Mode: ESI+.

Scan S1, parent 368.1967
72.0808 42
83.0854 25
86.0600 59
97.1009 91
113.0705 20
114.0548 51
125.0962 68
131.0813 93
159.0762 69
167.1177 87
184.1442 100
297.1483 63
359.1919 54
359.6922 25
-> Low-mass fragments fit 159.0762 C6H11N2O3+, 131.0813 C5H11N2O2+, 125.0962 C8H13O+, 114.0548 C5H8NO2+, 113.0705 C5H9N2O+, 97.1009 C7H13+, 86.0600 C4H8NO+, 83.0854 C6H11+, 72.0808 C4H10N+. Tentative formulas, best first: C21H26N3O3+ (81% of fragment height). Retention 280 s.

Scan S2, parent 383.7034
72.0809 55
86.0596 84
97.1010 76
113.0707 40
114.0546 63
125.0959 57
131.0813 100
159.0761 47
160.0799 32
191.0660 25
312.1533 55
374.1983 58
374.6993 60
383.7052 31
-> Low-mass fragments fit 159.0761 C6H11N2O3+, 131.0813 C5H11N2O2+, 125.0959 C8H13O+, 114.0546 C5H8NO2+, 113.0707 C5H9N2O+, 97.1010 C7H13+, 86.0596 C4H8NO+, 72.0809 C4H10N+. Retention 280 s.

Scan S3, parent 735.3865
72.0804 9 C4H10N+
89.1074 7 C4H13N2+
131.0813 8 C5H11N2O2+
159.0759 21 C6H11N2O3+
167.1176 22 C9H15N2O+
184.1441 89 C9H18N3O+
185.1462 10
191.0664 4
271.1762 8 C12H23N4O3+
272.0880 5
283.1657 4
301.1758 4
414.1875 4 C18H28N3O8+
735.3881 100 C30H55N8O13+ precursor
-> Ion formula probably C30H55N8O13+. Retention 279 s.

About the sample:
Sample origin: Burkholderia cenocepacia
Mass spectrometer: impact II
Strain: K56-2
Extract: C18 SPE
Genotype: hmgA mutant (pyomelanin-producing)
Medium: M9 minimal medium
Method: positive mode, impact II
Study: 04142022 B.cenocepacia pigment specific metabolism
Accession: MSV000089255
